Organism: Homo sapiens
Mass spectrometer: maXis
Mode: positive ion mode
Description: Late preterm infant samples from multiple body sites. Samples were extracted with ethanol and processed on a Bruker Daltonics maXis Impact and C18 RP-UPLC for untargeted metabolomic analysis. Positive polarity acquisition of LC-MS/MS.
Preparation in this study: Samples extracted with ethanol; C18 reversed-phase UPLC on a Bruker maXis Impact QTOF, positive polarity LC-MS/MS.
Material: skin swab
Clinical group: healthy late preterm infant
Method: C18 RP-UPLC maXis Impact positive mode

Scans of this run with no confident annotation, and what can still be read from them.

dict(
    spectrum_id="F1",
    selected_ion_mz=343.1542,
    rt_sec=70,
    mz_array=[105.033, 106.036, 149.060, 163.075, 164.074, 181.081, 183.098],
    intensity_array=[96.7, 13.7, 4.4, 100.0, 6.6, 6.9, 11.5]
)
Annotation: [M+H]+ of C20H22O5; best candidate, uncertain: Di(propylene glycol) dibenzoate, CC(COCC(C)OC(=O)c1ccccc1)OC(=O)c1ccccc1. Likely class: Benzene and substituted derivatives.
Ranked candidates for C20H22O5 [M+H]+: Di(propylene glycol) dibenzoate, CC(COCC(C)OC(=O)c1ccccc1)OC(=O)c1ccccc1, p=0.60; 2-(2-benzoyloxypropoxy)propyl benzoate, CC(COC(=O)c1ccccc1)OCC(C)OC(=O)c1ccccc1, p=0.11; 3-(3-benzoyloxypropoxy)propyl benzoate, O=C(OCCCOCCCOC(=O)c1ccccc1)c1ccccc1, p=0.10; 2-(1-benzoyloxypropan-2-yloxy)propyl benzoate, CC(COC(=O)c1ccccc1)OC(C)COC(=O)c1ccccc1, p=0.09; other, p=0.10

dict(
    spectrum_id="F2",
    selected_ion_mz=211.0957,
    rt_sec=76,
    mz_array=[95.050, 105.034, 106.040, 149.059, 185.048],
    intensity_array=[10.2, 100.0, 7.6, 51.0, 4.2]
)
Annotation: [M+H]+ of C11H14O4, probably 2-(2-Hydroxyethoxy)ethyl benzoate, O=C(OCCOCCO)c1ccccc1. Likely class: Benzene and substituted derivatives.
Ranked candidates for C11H14O4 [M+H]+: 2-(2-Hydroxyethoxy)ethyl benzoate, O=C(OCCOCCO)c1ccccc1, p=0.75; other, p=0.25

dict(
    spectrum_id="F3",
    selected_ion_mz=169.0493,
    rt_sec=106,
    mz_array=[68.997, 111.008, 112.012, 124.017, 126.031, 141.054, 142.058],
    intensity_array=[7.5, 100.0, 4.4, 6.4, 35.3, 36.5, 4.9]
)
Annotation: Neutral losses: CO to 141.054. [M+H]+ of C8H8O4; best candidate, uncertain: 2,6-Dimethoxyquinone, COC1=CC(=O)C=C(OC)C1=O. Likely class: Organooxygen compounds.
Ranked candidates for C8H8O4 [M+H]+: 2,6-Dimethoxyquinone, COC1=CC(=O)C=C(OC)C1=O, p=0.60; 2,5-Dimethoxy-1,4-benzoquinone, COC1=CC(=O)C(OC)=CC1=O, p=0.14; 4,5-dimethoxycyclohexa-3,5-diene-1,2-dione, COC1=CC(=O)C(=O)C=C1OC, p=0.05; 3,5-dimethoxycyclohexa-3,5-diene-1,2-dione, COC1=CC(=O)C(=O)C(OC)=C1, p=0.04; other, p=0.17

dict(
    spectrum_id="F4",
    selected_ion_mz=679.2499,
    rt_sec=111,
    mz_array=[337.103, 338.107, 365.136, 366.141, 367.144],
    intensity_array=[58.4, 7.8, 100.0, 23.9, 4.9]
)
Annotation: Tentative formulas, best first: C29H43O18+ 0.10. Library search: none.

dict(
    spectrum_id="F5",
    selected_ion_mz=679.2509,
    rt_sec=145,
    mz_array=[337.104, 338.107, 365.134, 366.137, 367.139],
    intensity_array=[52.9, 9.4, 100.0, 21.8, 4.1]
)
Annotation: Tentative formulas, best first: C29H43O18+ 0.08. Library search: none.

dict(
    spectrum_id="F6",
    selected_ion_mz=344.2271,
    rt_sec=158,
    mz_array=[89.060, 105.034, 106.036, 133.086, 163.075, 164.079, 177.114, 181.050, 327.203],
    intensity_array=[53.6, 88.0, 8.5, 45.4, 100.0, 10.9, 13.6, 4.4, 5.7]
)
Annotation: [M+NH4]+ of C14H30O8, probably heptaethylene glycol, OCCOCCOCCOCCOCCOCCOCCO. Likely class: Organooxygen compounds.
Ranked candidates for C14H30O8 [M+NH4]+: heptaethylene glycol, OCCOCCOCCOCCOCCOCCOCCO, p=0.89; other, p=0.11

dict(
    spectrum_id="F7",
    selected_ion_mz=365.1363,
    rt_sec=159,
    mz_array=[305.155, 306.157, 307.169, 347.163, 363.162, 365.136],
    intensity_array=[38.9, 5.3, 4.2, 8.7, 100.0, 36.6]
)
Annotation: Tentative composition C20H22NaO5+. Another ion of the same compound would help confirm this. Some main peaks are unassigned, so the spectrum may be mixed.

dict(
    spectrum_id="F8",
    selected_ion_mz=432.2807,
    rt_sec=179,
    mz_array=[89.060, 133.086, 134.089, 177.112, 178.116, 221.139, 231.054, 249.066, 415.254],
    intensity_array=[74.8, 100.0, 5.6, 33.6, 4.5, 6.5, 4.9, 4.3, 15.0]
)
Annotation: Neutral losses: NH3 to 415.254. [M+NH4]+ of C18H38O10, probably Nonaethylene glycol, OCCOCCOCCOCCOCCOCCOCCOCCOCCO.
Ranked candidates for C18H38O10 [M+NH4]+: Nonaethylene glycol, OCCOCCOCCOCCOCCOCCOCCOCCOCCO, p=0.87; other, p=0.13

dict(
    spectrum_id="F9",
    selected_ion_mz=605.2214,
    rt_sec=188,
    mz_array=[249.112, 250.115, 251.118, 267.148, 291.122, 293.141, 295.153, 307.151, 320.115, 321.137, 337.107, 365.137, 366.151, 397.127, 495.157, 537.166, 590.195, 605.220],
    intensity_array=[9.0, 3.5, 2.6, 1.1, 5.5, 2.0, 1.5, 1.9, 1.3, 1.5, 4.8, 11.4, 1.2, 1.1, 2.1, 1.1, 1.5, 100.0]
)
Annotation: Likely formula C28H38O13 ([M+Na]+, ion C28H38NaO13+). This scan alone may not settle the call.

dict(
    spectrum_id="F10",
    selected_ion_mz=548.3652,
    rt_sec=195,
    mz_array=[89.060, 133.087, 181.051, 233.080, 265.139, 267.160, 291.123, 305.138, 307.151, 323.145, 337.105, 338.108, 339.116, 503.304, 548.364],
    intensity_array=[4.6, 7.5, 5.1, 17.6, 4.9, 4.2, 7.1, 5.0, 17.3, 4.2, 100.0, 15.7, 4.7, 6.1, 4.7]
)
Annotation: Composition C24H54NO12+; not identified further. This scan alone may not settle the call. Some main peaks are unassigned, so the spectrum may be mixed.

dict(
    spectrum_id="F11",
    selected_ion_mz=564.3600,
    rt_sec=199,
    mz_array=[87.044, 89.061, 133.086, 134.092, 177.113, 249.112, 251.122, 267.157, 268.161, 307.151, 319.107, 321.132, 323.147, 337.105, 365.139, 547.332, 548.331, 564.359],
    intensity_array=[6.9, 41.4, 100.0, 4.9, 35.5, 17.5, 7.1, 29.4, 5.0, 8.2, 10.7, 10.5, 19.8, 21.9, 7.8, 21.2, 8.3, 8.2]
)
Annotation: Neutral losses: NH3 to 547.332. [M+NH4]+ of C24H50O13, probably dodecaethylene glycol, OCCOCCOCCOCCOCCOCCOCCOCCOCCOCCOCCOCCO.
Ranked candidates for C24H50O13 [M+NH4]+: dodecaethylene glycol, OCCOCCOCCOCCOCCOCCOCCOCCOCCOCCOCCOCCO, p=0.74; other, p=0.26

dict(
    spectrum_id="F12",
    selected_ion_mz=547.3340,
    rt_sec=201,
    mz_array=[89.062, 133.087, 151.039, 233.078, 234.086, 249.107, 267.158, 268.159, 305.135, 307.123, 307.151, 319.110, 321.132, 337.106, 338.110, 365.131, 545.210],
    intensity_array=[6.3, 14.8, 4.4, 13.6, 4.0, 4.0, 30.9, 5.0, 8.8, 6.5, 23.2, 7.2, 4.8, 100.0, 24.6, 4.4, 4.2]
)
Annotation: Tentative composition C24H51O13+. This scan alone may not settle the call. Some main peaks are unassigned, so the spectrum may be mixed.

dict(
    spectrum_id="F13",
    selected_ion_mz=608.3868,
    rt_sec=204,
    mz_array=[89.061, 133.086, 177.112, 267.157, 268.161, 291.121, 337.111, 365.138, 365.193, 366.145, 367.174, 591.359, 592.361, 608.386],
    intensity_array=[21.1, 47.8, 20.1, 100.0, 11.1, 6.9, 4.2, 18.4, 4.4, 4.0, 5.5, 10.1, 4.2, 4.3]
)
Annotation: Neutral losses: NH3 to 591.359. [M+NH4]+ of C26H54O14; best candidate, uncertain: HO-PEG13-OH, OCCOCCOCCOCCOCCOCCOCCOCCOCCOCCOCCOCCOCCO.
Ranked candidates for C26H54O14 [M+NH4]+: HO-PEG13-OH, OCCOCCOCCOCCOCCOCCOCCOCCOCCOCCOCCOCCOCCO, p=0.68; other, p=0.32

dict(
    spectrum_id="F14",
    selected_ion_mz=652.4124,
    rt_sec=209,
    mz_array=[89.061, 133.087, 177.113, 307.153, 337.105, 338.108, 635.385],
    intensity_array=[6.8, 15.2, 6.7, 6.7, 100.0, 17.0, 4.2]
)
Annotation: Tentative composition C28H62NO15+.

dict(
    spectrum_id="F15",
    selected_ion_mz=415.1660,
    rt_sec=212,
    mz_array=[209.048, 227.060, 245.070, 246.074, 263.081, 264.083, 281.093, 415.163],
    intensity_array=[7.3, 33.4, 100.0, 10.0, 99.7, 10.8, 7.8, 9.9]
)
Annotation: Tentative composition C30H23O2+. May be an in-source fragment. Some main peaks are unassigned, so the spectrum may be mixed.

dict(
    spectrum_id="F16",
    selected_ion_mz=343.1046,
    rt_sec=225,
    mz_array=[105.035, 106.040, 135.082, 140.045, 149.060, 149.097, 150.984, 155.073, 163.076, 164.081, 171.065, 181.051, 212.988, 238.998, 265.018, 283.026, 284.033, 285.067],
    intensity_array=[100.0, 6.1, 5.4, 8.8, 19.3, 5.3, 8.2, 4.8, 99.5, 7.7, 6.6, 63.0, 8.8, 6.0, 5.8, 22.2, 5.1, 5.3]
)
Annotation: Neutral losses: C6H10O5 to 181.051. Tentatively COc1cc(C(=O)OCC2OC(O)C(O)C(O)C2O)cc(OC)c1O or a related isomer (C15H20O10, [M+H-H2O]+). This scan alone may not settle the call.
Ranked candidates for C15H20O10 [M+H-H2O]+: COc1cc(C(=O)OCC2OC(O)C(O)C(O)C2O)cc(OC)c1O, p=0.24; Benzoic acid + 1O, 2MeO, O-Hex, COc1cc(C(=O)OC2OC(CO)C(O)C(O)C2O)cc(OC)c1O, p=0.07; COc1cc(C(=O)OC2C(O)OC(CO)C(O)C2O)cc(OC)c1O, p=0.04; COc1cc(C(=O)OC2C(O)C(O)OC(CO)C2O)cc(OC)c1O (in silico), p=0.03; other, p=0.62

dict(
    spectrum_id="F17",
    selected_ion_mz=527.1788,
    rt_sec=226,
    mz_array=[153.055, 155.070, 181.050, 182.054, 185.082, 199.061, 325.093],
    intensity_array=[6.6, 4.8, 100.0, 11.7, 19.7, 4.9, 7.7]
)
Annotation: Tentatively COc1cc(C(=O)OCC2OC(Oc3cc(OC)c(OC)c(OC)c3)C(O)C(O)C2O)cc(OC)c1O or a related isomer (C24H30O13, [M+H]+). Likely class: Tannins.
Ranked candidates for C24H30O13 [M+H]+: COc1cc(C(=O)OCC2OC(Oc3cc(OC)c(OC)c(OC)c3)C(O)C(O)C2O)cc(OC)c1O, p=0.12; COc1cc(OC)c(OC2OC(COC(=O)c3cc(OC)c(O)c(OC)c3)C(O)C(O)C2O)c(OC)c1 (in silico), p=0.04; other, p=0.84

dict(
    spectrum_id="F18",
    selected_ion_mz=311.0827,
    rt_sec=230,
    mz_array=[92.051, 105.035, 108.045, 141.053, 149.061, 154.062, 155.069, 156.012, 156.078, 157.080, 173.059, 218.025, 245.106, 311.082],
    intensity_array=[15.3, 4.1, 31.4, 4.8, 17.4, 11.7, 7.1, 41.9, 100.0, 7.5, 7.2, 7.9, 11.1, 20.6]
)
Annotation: [M+H]+ of C12H14N4O4S, probably Sulfadimethoxine, COc1cc(NS(=O)(=O)c2ccc(N)cc2)nc(OC)n1.
Ranked candidates for C12H14N4O4S [M+H]+: Sulfadimethoxine, COc1cc(NS(=O)(=O)c2ccc(N)cc2)nc(OC)n1, p=0.78; sulphamoprine, COc1cc(OC)nc(NS(=O)(=O)c2ccc(N)cc2)n1, p=0.09; Sulfadoxine, COc1ncnc(NS(=O)(=O)c2ccc(N)cc2)c1OC, p=0.05; other, p=0.08

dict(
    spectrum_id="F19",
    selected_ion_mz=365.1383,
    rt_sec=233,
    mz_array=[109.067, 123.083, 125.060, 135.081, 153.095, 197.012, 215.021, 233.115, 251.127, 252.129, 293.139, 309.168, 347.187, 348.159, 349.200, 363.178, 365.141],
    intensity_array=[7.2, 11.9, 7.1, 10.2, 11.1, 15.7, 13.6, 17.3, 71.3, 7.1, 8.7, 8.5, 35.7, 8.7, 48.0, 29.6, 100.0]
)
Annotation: Composition C20H22NaO5+; not identified further. Another ion of the same compound would help confirm this.

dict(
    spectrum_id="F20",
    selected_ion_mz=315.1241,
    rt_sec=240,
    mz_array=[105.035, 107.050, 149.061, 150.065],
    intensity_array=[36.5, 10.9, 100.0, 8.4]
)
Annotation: [M+H]+ of C18H18O5; best candidate, uncertain: Diethylene glycol dibenzoate, O=C(OCCOCCOC(=O)c1ccccc1)c1ccccc1.
Ranked candidates for C18H18O5 [M+H]+: Diethylene glycol dibenzoate, O=C(OCCOCCOC(=O)c1ccccc1)c1ccccc1, p=0.56; other, p=0.44

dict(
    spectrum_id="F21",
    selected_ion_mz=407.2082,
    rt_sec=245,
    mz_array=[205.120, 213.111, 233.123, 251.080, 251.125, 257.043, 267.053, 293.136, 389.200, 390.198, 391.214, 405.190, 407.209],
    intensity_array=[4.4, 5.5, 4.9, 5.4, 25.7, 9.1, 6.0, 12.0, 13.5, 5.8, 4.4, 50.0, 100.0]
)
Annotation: Neutral losses: H2O to 389.200. Tentative composition C22H31O7+. This scan alone may not settle the call.

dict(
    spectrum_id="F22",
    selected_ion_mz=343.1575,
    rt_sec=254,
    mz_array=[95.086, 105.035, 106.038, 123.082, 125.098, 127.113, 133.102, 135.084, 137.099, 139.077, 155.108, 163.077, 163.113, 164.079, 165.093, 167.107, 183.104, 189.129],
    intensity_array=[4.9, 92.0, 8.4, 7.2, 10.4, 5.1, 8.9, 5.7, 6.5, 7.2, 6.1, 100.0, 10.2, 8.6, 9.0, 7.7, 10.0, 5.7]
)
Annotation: Tentatively Di(propylene glycol) dibenzoate, CC(COCC(C)OC(=O)c1ccccc1)OC(=O)c1ccccc1 or a related isomer (C20H22O5, [M+H]+). This scan alone may not settle the call.
Ranked candidates for C20H22O5 [M+H]+: Di(propylene glycol) dibenzoate, CC(COCC(C)OC(=O)c1ccccc1)OC(=O)c1ccccc1, p=0.39; 2-(2-benzoyloxypropoxy)propyl benzoate, CC(COC(=O)c1ccccc1)OCC(C)OC(=O)c1ccccc1, p=0.22; 3-(3-benzoyloxypropoxy)propyl benzoate, O=C(OCCCOCCCOC(=O)c1ccccc1)c1ccccc1, p=0.12; 3-(2-benzoyloxypropoxy)propyl benzoate, CC(COCCCOC(=O)c1ccccc1)OC(=O)c1ccccc1, p=0.03; other, p=0.24

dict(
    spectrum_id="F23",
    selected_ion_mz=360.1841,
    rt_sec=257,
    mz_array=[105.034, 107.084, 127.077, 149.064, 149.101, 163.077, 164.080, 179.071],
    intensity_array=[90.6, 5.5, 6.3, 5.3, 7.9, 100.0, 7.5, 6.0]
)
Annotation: [M+NH4]+ of C20H22O5; best candidate, uncertain: Di(propylene glycol) dibenzoate, CC(COCC(C)OC(=O)c1ccccc1)OC(=O)c1ccccc1.
Ranked candidates for C20H22O5 [M+NH4]+: Di(propylene glycol) dibenzoate, CC(COCC(C)OC(=O)c1ccccc1)OC(=O)c1ccccc1, p=0.62; 2-(2-benzoyloxypropoxy)propyl benzoate, CC(COC(=O)c1ccccc1)OCC(C)OC(=O)c1ccccc1, p=0.14; 2-(1-benzoyloxypropan-2-yloxy)propyl benzoate, CC(COC(=O)c1ccccc1)OC(C)COC(=O)c1ccccc1, p=0.06; 3-(3-benzoyloxypropoxy)propyl benzoate, O=C(OCCCOCCCOC(=O)c1ccccc1)c1ccccc1, p=0.04; other, p=0.14

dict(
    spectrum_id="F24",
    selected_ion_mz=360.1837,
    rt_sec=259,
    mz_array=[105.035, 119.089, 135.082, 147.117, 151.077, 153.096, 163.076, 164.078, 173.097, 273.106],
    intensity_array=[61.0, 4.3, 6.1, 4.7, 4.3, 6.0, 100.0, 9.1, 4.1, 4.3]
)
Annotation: [M+NH4]+ of C20H22O5; best candidate, uncertain: Di(propylene glycol) dibenzoate, CC(COCC(C)OC(=O)c1ccccc1)OC(=O)c1ccccc1.
Ranked candidates for C20H22O5 [M+NH4]+: Di(propylene glycol) dibenzoate, CC(COCC(C)OC(=O)c1ccccc1)OC(=O)c1ccccc1, p=0.62; 2-(2-benzoyloxypropoxy)propyl benzoate, CC(COC(=O)c1ccccc1)OCC(C)OC(=O)c1ccccc1, p=0.14; 2-(1-benzoyloxypropan-2-yloxy)propyl benzoate, CC(COC(=O)c1ccccc1)OC(C)COC(=O)c1ccccc1, p=0.06; 3-(3-benzoyloxypropoxy)propyl benzoate, O=C(OCCCOCCCOC(=O)c1ccccc1)c1ccccc1, p=0.04; other, p=0.14

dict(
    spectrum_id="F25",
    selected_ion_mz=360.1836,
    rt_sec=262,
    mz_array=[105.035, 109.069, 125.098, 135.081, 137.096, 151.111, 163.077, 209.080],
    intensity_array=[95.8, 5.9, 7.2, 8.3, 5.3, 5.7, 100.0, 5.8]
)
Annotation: Tentative composition C20H26NO5+. Another ion of the same compound would help confirm this.
